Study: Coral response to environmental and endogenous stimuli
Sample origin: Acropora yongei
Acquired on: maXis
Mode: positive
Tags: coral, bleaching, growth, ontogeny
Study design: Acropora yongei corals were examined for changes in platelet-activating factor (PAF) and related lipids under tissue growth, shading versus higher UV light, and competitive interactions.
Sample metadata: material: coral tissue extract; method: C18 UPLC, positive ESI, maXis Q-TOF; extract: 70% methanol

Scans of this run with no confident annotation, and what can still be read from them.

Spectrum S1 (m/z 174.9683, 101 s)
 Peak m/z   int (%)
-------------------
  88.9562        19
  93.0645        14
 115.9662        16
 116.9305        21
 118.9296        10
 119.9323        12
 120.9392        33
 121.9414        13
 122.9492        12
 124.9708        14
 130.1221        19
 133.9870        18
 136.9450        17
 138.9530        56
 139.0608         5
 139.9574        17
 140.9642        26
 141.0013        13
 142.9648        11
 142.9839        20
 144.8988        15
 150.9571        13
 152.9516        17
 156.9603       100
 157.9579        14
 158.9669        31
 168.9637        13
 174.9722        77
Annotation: Likely inorganic or metal-containing ion. This scan alone may not settle the call. (p = 0.75)

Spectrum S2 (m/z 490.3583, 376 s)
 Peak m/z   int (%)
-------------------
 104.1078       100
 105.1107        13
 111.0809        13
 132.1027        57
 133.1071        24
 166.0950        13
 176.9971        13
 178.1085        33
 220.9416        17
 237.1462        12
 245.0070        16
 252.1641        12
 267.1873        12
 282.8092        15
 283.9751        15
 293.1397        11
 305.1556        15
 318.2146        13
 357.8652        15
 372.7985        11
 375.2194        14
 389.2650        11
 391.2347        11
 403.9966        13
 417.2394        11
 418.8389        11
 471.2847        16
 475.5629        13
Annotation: Ion formula probably C29H48NO5+. This scan alone may not settle the call.

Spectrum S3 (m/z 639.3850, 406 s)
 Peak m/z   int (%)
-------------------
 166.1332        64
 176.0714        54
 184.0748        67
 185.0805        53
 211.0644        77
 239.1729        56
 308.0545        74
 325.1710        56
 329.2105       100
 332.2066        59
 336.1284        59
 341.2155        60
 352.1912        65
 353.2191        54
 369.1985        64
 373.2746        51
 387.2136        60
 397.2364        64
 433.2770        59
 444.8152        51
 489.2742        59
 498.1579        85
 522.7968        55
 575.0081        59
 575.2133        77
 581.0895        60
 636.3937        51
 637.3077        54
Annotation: Ion formula probably C34H57NO8P+. The selected precursor is its M+1 isotope peak.

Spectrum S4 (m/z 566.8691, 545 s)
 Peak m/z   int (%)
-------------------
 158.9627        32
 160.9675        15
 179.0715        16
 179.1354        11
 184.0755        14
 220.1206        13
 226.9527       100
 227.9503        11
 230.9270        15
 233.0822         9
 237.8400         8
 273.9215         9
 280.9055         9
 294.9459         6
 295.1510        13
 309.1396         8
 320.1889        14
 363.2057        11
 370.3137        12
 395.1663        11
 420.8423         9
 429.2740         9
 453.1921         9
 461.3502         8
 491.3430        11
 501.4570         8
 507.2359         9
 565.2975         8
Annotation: Likely inorganic or metal-containing ion. This scan alone may not settle the call. (p = 0.74)

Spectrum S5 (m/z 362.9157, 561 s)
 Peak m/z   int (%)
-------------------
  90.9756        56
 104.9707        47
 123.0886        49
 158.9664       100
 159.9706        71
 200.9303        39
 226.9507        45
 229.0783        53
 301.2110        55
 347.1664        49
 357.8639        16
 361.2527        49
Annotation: Likely inorganic or metal-containing ion. This scan alone may not settle the call. (p = 0.71)

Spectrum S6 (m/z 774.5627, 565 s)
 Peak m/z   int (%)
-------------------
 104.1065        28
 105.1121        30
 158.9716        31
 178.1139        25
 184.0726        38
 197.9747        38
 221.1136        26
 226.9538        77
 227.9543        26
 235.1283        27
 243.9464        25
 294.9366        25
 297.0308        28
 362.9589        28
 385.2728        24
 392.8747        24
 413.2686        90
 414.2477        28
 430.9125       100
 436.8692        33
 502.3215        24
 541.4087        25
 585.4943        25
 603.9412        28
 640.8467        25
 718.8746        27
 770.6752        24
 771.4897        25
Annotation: Ion formula probably C42H81NO9P+.

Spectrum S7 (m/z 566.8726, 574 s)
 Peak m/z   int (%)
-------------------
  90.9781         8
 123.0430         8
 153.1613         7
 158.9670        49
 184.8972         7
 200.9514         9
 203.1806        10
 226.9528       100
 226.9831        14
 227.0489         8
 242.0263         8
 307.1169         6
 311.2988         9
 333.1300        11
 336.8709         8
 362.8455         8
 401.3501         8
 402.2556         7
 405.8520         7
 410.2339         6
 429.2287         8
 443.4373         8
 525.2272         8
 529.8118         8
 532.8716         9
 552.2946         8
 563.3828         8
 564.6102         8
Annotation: Likely inorganic or metal-containing ion. This scan alone may not settle the call. (p = 0.73)

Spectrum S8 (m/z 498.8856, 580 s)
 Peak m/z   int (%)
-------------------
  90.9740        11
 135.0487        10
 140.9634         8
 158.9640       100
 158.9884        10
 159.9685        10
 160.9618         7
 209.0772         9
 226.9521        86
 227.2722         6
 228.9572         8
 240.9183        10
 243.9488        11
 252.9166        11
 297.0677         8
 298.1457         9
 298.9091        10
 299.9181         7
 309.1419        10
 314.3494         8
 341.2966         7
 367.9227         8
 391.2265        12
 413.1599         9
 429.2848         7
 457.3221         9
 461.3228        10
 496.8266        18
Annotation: Likely inorganic or metal-containing ion. This scan alone may not settle the call. (p = 0.67)

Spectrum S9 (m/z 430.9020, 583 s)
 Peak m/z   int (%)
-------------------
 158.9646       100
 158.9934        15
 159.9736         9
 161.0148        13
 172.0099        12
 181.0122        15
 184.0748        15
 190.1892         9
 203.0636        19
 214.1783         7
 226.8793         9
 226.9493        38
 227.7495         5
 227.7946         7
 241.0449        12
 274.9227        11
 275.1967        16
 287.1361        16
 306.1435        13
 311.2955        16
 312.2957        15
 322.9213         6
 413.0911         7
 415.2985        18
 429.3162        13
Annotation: Likely inorganic or metal-containing ion. This scan alone may not settle the call. (p = 0.75)

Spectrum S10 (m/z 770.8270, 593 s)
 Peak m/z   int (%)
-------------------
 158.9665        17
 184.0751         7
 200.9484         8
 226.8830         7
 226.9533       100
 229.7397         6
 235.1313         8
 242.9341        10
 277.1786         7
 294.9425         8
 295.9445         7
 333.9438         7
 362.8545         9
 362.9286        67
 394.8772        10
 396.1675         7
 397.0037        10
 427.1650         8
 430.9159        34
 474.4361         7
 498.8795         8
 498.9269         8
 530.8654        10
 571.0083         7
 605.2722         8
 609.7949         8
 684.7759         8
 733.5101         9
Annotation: Probably not a sample metabolite as such: salt cluster ion, C8H13O23S2Na10+. This scan alone may not settle the call. (p = 0.80)

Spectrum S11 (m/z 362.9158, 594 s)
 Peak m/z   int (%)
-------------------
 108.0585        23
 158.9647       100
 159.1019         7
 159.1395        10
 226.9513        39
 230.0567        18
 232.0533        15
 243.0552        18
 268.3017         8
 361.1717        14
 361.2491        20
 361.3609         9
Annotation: Likely inorganic or metal-containing ion. This scan alone may not settle the call. (p = 0.50)

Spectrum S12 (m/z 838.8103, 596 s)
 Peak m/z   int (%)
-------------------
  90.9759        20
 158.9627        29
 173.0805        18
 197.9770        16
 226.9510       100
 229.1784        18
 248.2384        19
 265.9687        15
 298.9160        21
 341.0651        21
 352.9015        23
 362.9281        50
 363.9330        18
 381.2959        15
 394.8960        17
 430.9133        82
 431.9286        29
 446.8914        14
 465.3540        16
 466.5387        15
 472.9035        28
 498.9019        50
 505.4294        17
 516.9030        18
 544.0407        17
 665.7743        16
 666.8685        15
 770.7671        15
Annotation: Probably not a sample metabolite as such: salt cluster ion, C9H11N2O25Na11K+. This scan alone may not settle the call. (p = 0.69)

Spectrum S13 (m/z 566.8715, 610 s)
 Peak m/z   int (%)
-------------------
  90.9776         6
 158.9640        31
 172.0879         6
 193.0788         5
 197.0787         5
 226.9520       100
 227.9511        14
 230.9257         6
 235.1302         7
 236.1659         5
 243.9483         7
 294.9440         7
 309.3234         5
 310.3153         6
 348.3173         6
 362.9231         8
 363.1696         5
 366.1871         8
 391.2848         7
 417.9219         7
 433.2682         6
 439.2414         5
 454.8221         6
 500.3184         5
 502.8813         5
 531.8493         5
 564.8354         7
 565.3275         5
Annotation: Likely inorganic or metal-containing ion. This scan alone may not settle the call. (p = 0.70)

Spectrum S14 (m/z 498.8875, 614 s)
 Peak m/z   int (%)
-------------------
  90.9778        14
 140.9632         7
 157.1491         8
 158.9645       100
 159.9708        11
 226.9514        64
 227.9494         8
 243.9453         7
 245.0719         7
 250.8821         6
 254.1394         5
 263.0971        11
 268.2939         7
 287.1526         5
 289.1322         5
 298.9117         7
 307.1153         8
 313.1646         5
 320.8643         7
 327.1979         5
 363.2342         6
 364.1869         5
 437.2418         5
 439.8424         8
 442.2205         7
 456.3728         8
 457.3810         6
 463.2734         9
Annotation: Likely inorganic or metal-containing ion. This scan alone may not settle the call. (p = 0.73)

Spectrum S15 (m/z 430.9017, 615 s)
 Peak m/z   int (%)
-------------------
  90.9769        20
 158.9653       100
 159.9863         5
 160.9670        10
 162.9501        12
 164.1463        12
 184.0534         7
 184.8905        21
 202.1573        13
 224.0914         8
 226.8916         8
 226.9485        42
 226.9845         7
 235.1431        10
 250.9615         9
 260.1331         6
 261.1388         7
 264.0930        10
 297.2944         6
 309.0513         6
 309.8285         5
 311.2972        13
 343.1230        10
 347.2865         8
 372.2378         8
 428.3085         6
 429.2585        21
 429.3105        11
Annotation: Likely inorganic or metal-containing ion. This scan alone may not settle the call. (p = 0.63)

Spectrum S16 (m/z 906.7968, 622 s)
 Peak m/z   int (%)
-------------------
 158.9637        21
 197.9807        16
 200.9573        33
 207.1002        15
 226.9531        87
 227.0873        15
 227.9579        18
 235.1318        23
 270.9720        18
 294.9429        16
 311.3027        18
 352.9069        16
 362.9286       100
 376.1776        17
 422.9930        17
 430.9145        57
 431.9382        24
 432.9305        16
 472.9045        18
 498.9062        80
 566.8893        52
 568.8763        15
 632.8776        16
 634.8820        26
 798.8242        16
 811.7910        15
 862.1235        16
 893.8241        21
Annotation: Probably not a sample metabolite as such: salt cluster ion, C10H15O27S2Na12+. This scan alone may not settle the call. (p = 0.70)

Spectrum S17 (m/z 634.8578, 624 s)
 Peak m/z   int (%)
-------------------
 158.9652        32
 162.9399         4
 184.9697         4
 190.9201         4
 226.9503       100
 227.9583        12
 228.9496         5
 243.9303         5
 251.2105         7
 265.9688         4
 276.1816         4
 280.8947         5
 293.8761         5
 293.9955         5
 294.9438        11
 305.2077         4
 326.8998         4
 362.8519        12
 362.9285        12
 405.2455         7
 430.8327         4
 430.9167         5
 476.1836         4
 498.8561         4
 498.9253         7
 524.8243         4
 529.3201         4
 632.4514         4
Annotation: Likely inorganic or metal-containing ion. This scan alone may not settle the call. (p = 0.77)

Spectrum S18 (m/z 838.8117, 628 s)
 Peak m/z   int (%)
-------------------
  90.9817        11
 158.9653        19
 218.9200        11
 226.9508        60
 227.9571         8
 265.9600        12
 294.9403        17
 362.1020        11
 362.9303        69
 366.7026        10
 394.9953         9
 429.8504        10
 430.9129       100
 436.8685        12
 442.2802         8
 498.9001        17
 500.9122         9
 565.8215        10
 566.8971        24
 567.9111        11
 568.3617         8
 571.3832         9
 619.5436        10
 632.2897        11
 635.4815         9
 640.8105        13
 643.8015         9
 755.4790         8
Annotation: Probably not a sample metabolite as such: salt cluster ion, C9H11N2O25Na11K+. This scan alone may not settle the call. (p = 0.68)

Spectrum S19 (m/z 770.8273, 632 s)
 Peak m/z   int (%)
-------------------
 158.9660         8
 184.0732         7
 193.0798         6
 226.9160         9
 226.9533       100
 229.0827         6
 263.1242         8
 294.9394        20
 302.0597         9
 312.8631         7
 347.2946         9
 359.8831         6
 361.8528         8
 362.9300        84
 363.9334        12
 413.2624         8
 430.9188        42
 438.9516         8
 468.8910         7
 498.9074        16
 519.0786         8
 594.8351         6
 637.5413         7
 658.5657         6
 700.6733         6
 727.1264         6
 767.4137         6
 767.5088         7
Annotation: Probably not a sample metabolite as such: salt cluster ion, C8H13O23S2Na10+. This scan alone may not settle the call. (p = 0.81)
